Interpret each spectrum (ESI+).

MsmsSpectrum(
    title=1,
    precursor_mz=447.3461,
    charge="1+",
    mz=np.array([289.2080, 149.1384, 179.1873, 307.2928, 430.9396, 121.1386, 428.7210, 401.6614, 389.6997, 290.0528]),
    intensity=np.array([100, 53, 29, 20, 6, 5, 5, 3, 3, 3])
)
Ion formula C28H47O4+; adduct and structure open. This scan alone may not settle the call. Much of the strong signal is not assigned to this ion. Retention time: 49.3 min.

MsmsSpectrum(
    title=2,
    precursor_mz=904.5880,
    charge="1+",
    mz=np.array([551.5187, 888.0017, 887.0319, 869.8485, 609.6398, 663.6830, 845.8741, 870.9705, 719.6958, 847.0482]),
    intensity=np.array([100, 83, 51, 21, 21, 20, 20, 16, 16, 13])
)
Best ion formula, uncertain: C47H87NO13P+. Much of the strong signal is not assigned to this ion. Retention time: 49.3 min.

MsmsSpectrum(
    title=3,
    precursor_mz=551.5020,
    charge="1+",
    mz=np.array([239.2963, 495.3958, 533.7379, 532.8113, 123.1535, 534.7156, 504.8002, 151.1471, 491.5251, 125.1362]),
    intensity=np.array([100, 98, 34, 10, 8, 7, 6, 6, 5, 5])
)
Ion formula C35H67O4+; adduct and structure open. This scan alone may not settle the call. Retention time: 49.3 min.

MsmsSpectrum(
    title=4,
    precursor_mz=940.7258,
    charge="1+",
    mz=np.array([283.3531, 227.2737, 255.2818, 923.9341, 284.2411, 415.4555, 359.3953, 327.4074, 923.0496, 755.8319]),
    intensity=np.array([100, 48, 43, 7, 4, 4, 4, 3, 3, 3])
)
Ion formula C50H102NO14+; adduct and structure open. This scan alone may not settle the call. Much of the strong signal is not assigned to this ion. Retention time: 49.5 min.

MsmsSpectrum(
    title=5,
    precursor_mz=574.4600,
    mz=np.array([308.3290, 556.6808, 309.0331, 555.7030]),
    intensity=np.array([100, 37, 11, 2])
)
Best ion formula, uncertain: C32H65NO5P+. (p = 0.51). Retention time: 49.6 min.
Peaks:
  308.3290: C21H42N+

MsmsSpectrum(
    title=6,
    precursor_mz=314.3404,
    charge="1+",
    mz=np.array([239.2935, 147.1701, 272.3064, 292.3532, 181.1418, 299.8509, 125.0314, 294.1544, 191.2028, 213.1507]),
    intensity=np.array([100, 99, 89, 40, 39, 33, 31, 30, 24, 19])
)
Best ion formula, uncertain: C20H44NO+. This scan alone may not settle the call. Much of the strong signal is not assigned to this ion. Retention time: 49.6 min.

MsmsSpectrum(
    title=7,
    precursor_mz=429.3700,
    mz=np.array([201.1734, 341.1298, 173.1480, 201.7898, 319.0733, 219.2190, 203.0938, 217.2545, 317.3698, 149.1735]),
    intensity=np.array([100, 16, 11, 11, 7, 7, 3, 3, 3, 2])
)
Best ion formula, uncertain: C27H50NaO2+. This ion alone may not settle the call. Retention time: 49.6 min.

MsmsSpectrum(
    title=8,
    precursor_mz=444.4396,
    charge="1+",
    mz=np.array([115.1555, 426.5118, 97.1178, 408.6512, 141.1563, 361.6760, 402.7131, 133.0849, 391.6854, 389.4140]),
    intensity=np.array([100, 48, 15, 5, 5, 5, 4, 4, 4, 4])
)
Best ion formula, uncertain: C27H58NO3+. This scan alone may not settle the call. Much of the strong signal is not assigned to this ion. Retention time: 49.6 min.

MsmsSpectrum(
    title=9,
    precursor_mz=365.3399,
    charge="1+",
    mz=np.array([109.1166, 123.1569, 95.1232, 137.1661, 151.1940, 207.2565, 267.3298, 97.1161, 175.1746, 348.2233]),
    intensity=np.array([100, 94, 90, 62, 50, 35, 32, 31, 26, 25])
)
Ion formula C24H45O2+; adduct and structure open. This scan alone may not settle the call. Much of the strong signal is not assigned to this ion. Retention time: 49.7 min.

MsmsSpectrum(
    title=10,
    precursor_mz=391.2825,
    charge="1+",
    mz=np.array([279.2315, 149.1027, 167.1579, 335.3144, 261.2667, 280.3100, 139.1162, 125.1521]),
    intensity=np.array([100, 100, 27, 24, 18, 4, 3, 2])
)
Best ion formula, uncertain: C24H39O4+. This scan alone may not settle the call. Much of the strong signal is not assigned to this ion. Retention time: 49.7 min.

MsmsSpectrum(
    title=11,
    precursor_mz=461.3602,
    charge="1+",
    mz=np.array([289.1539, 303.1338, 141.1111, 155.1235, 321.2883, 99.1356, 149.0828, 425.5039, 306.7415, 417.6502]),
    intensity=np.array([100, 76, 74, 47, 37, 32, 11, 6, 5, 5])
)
Best ion formula, uncertain: C29H49O4+. This scan alone may not settle the call. Much of the strong signal is not assigned to this ion. Retention time: 49.7 min.

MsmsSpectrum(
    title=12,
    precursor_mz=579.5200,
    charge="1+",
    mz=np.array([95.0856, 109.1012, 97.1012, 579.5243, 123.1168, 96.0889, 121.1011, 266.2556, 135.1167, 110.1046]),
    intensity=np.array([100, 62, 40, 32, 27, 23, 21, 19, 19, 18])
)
Small ions: 135.1167 C10H15+, 123.1168 C9H15+, 121.1011 C9H13+, 109.1012 C8H13+, 97.1012 C7H13+, 95.0856 C7H11+. Retention time: 49.8 min.

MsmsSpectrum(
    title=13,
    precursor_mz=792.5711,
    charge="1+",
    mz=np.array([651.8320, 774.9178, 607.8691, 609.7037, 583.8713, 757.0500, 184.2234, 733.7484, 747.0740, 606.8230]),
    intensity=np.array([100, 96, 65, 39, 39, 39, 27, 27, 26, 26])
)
Best ion formula, uncertain: C42H83NO10P+. Much of the strong signal is not assigned to this ion. Retention time: 49.8 min.

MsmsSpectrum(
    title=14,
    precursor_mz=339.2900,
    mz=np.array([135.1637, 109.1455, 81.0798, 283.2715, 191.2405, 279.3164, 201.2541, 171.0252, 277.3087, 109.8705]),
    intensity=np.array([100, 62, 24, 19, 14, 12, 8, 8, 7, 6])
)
Best ion formula, uncertain: C21H39O3+. This scan alone may not settle the call. Much of the strong signal is not assigned to this ion. Retention time: 49.9 min.

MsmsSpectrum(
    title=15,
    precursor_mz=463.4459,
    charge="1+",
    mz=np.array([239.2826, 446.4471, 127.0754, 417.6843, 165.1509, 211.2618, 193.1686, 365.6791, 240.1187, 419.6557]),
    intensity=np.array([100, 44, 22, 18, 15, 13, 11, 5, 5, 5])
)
Best ion formula, uncertain: C27H55N6+. This scan alone may not settle the call. Much of the strong signal is not assigned to this ion. Retention time: 49.9 min.

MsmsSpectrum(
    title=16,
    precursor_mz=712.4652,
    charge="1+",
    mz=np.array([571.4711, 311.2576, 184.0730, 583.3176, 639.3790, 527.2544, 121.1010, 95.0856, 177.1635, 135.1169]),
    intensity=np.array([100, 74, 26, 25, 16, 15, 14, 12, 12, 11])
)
Small ions: 135.1169 C10H15+, 121.1010 C9H13+, 95.0856 C7H11+. Retention time: 49.9 min.

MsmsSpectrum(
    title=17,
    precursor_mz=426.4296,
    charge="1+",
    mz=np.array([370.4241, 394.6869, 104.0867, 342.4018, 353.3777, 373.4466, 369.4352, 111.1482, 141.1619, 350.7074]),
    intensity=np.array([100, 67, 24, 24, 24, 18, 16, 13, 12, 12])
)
Ion formula C27H56NO2+; adduct and structure open. This scan alone may not settle the call. Much of the strong signal is not assigned to this ion. Retention time: 49.9 min.

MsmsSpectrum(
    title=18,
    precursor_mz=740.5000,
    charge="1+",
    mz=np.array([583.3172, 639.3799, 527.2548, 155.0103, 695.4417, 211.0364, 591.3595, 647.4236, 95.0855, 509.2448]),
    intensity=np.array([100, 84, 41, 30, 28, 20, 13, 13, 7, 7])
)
Neutral losses: C2H7N to 695.4417. Small ions: 95.0855 C7H11+. Retention time: 50.0 min.

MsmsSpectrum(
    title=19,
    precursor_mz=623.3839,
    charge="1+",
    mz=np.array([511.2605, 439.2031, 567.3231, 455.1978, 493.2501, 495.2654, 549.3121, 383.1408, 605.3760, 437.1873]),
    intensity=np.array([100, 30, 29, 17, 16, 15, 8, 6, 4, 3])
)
Tentative formulas, best first: C45H51O2+ (score 0.40, explains 100%); C40H51N2O4+ (score 0.21, explains 100%). Neutral losses: C4H8 to 567.3231. Retention time: 50.0 min.

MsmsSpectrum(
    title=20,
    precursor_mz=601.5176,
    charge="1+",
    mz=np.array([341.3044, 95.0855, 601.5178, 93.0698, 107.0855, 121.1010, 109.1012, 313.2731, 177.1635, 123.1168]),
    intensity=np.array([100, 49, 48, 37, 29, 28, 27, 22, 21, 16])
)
Best ion formula, uncertain: C39H69O4+. Retention time: 50.2 min.
Peaks:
  93.0698: C7H9+
  95.0855: C7H11+
  107.0855: C8H11+
  109.1012: C8H13+
  121.1010: C9H13+
  123.1168: C9H15+
  177.1635: C13H21+
  313.2731: C19H37O3+
  341.3044: C21H41O3+
  601.5178: C39H69O4+ (precursor)

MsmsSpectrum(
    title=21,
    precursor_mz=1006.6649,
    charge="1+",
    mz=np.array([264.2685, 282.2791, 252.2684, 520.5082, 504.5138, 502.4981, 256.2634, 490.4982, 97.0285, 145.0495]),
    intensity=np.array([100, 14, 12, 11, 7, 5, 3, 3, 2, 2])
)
Tentatively iGb3Cer d18:1/16:0, CCCCCCCCCCCCCC=CC(O)C(COC1OC(CO)C(OC2OC(CO)C(O)C(OC3OC(CO)C(O)C(O)C3O)C2O)C(O)C1O)NC(=O)CCCCCCCCCCCCCCC or a related isomer (C52H97NO18, [M+H-H2O]+). Likely class: Sphingolipids. (p = 0.53). Retention time: 50.3 min.
Peaks:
  252.2684: C17H34N+
  264.2685: C18H34N+
  282.2791: C18H36NO+
  502.4981: C34H64NO+
  504.5138: C34H66NO+
Possible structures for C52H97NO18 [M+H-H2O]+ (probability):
  0.24 CCCCCCCCCCCCCC=CC(O)C(COC1OC(CO)C(OC2OC(CO)C(OC3OC(CO)C(O)C(O)C3O)C(O)C2O)C(O)C1O)NC(=O)CCCCCCCCCCCCCCC
  0.06 iGb3Cer d18:1/16:0, CCCCCCCCCCCCCC=CC(O)C(COC1OC(CO)C(OC2OC(CO)C(O)C(OC3OC(CO)C(O)C(O)C3O)C2O)C(O)C1O)NC(=O)CCCCCCCCCCCCCCC
  0.04 CCCCCCCCCCCCCC=CC(O)C(COC1OC(COC2OC(COC3OC(CO)C(O)C(O)C3O)C(O)C(O)C2O)C(O)C(O)C1O)NC(=O)CCCCCCCCCCCCCCC
  0.66 something else

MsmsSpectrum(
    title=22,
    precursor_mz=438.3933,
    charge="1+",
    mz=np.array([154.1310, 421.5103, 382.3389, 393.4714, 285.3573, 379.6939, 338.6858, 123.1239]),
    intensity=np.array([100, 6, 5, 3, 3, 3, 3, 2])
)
Ion formula C27H52NO3+; adduct and structure open. This scan alone may not settle the call. Much of the strong signal is not assigned to this ion. Retention time: 50.3 min.

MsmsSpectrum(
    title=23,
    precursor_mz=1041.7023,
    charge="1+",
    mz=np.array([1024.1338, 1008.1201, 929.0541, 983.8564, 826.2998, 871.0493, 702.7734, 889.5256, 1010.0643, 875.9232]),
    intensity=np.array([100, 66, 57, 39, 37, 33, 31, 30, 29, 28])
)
Best ion formula, uncertain: C52H101N2O18+. This ion alone may not settle the call. Much of the strong signal is not assigned to this ion. Retention time: 50.3 min.

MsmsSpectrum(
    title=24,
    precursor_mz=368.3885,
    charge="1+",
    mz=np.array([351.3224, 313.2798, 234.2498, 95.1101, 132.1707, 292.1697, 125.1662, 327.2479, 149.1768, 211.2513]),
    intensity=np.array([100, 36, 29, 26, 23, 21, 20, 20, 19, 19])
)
Best ion formula, uncertain: C24H50NO+. This scan alone may not settle the call. Much of the strong signal is not assigned to this ion. Retention time: 50.4 min.

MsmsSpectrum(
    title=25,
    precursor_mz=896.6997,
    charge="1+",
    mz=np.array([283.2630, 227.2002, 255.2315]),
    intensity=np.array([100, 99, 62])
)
Tentatively CCCCCCCCCCCCCCCC(=O)OCCOCCOCCOCCOCCOCCOCCOCCOCCOCCOC(=O)CCCCCCCCCCC or a related isomer (C48H94O13, [M+NH4]+). Likely class: Glycerolipids. (p = 0.59). Retention time: 50.4 min.
Peaks:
  227.2002: C14H27O2+
  255.2315: C16H31O2+
  283.2630: C18H35O2+
Possible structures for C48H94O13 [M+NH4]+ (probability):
  0.59 CCCCCCCCCCCCCCCC(=O)OCCOCCOCCOCCOCCOCCOCCOCCOCCOCCOC(=O)CCCCCCCCCCC
  0.41 something else

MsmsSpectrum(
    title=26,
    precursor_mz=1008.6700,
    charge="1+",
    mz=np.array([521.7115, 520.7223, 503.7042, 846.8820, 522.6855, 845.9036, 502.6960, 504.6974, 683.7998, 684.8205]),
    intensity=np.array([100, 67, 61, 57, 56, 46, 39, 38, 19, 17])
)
Best ion formula, uncertain: C52H96NO17+. What was isolated is the M+2 isotope of that ion. Retention time: 50.4 min.

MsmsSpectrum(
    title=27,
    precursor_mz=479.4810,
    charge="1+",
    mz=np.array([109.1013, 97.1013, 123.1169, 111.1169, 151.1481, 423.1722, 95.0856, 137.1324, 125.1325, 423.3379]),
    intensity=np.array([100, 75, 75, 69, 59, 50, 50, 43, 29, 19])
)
Small ions: 151.1481 C11H19+, 137.1324 C10H17+, 125.1325 C9H17+, 123.1169 C9H15+, 111.1169 C8H15+, 109.1013 C8H13+, 97.1013 C7H13+, 95.0856 C7H11+. Retention time: 50.4 min.

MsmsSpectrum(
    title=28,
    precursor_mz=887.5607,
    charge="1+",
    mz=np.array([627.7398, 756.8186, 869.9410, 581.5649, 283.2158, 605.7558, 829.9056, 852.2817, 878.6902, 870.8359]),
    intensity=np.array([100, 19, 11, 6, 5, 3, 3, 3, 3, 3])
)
Best ion formula, uncertain: C47H84O13P+. This scan alone may not settle the call. Much of the strong signal is not assigned to this ion. Retention time: 50.4 min.

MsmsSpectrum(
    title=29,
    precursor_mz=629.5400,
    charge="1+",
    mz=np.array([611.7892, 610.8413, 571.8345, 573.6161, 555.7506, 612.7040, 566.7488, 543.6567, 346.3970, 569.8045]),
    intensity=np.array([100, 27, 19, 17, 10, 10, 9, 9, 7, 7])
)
Best ion formula, uncertain: C41H71O4+. What was isolated is the M+2 isotope of that ion. Retention time: 50.6 min.

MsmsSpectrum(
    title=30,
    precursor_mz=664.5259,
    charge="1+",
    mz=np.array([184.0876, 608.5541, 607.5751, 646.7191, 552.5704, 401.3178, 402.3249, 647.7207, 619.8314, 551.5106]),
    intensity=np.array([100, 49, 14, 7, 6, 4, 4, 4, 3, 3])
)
Likely the lipid PC O-28:0 (C36H74NO7P, [M+H]+). This scan alone may not settle the call. (p = 0.76). Retention time: 50.6 min.
Peaks:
  401.3178: C23H46O3P+

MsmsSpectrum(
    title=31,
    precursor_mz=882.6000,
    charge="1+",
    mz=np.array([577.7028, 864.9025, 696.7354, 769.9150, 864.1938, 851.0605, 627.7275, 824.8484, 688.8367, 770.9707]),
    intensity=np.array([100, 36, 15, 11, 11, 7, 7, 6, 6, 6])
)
Best ion formula, uncertain: C52H85NO8P+. Much of the strong signal is not assigned to this ion. Retention time: 50.6 min.

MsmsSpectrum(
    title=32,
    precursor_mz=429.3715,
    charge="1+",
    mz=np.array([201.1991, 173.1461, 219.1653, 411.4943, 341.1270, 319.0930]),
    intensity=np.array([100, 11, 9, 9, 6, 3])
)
Best ion formula, uncertain: C29H49O2+. This scan alone may not settle the call. Retention time: 50.7 min.

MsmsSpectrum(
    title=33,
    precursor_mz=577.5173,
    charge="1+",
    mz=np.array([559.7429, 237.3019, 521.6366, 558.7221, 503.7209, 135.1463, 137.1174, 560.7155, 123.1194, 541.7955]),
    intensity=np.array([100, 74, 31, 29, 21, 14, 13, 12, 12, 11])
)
Ion formula C37H69O4+; adduct and structure open. This scan alone may not settle the call. Retention time: 50.7 min.

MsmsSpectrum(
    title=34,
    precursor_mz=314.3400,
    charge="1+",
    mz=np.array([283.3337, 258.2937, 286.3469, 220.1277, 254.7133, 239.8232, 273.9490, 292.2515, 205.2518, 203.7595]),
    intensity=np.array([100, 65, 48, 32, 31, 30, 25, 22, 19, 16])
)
Best ion formula, uncertain: C20H44NO+. This scan alone may not settle the call. Retention time: 50.7 min.

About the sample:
Organism or sample type: Homo sapiens
Acquired on: LTQ Orbitrap Velos
This injection: treatment: icMERS-CoV infection; material: primary human airway epithelial cells; time: 24 h; method: lipidomics LC-MS/MS positive mode, HSS T3 column, LTQ Orbitrap Velos
Study: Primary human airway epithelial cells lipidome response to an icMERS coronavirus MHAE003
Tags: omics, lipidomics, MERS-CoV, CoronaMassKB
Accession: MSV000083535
